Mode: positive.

spec = Spectrum(spectrum="S1", pepmass=238.1917, z="1+", x=[55.054, 60.004, 67.055, 70.065, 72.044, 72.081, 82.065, 84.044, 84.081, 108.081, 112.075, 114.055, 114.091, 133.000, 142.050, 163.123, 175.125, 192.101, 196.144, 235.155, 238.191], ab=[47, 32, 35, 98, 93, 252, 704, 87, 109, 120, 34, 68, 439, 35, 73, 109, 53, 66, 81, 38, 999], ion=["C4H7+", "", "C5H7+", "C4H8N+", "C3H6NO+", "C4H10N+", "C5H8N+", "C4H6NO+", "C5H10N+", "C7H10N+", "C6H10NO+", "", "C6H12NO+", "", "", "C10H15N2+ (loss of C3H9NO)", "", "", "C10H18N3O+ (loss of C3H6)", "", "C13H24N3O+ (precursor)"])
Ion formula probably C13H24N3O+. Confidence 0.54. RT 3.0 min.
Chance of each structure for C13H23N3O [M+H]+: CC(=O)NCCCCNCCCn1cccc1 (in silico), p=13%; none of these, p=87%

spec = Spectrum(spectrum="S2", pepmass=228.1344, z="1+", x=[55.935, 57.070, 61.011, 69.070, 70.065, 72.045, 86.096, 87.026, 87.055, 103.888, 114.066, 126.066, 133.032, 139.039, 181.951, 182.063, 182.081, 182.104, 182.129, 188.178, 210.076, 211.911, 228.135], ab=[54, 54, 126, 165, 75, 79, 135, 118, 56, 58, 218, 76, 472, 105, 92, 77, 146, 64, 869, 66, 218, 55, 999], ion=["", "C4H9+", "", "C5H9+", "C4H8N+", "C3H6NO+", "C5H12N+", "", "C3H7N2O+", "", "C4H8N3O+", "C5H8N3O+", "", "C7H7O3+ (loss of C3H11N3)", "", "", "C9H12NO3+ (loss of CH6N2)", "", "C9H16N3O+ (loss of CH2O2)", "", "", "", "C10H18N3O3+ (precursor)"])
Ion C10H18N3O3+, likely [M+H]+ of C10H17N3O3; structure open. Class: Carboxylic acids and derivatives. This scan alone may not settle the call. Confidence 0.72. RT 3.0 min.

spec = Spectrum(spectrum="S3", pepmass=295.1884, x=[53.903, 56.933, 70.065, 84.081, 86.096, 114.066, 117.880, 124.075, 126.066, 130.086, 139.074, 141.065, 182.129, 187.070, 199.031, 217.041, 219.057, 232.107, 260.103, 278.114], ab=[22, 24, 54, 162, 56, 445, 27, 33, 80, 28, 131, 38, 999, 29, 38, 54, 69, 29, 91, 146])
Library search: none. No confident formula. Fragments with one fitting formula: 86.096 C5H12N+, 84.081 C5H10N+, 70.065 C4H8N+. Often a marker: 84.081 (lysine or pipecolate immonium); isomers are possible. RT 3.1 min.

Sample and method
Organism or sample type: Mus musculus
Mass spectrometer: Q Exactive
Method: Q Exactive
Material: feces
Strain: C57BL/6J
Dataset: Hyperglycemic Gut Antibiotic Resilience
Keywords: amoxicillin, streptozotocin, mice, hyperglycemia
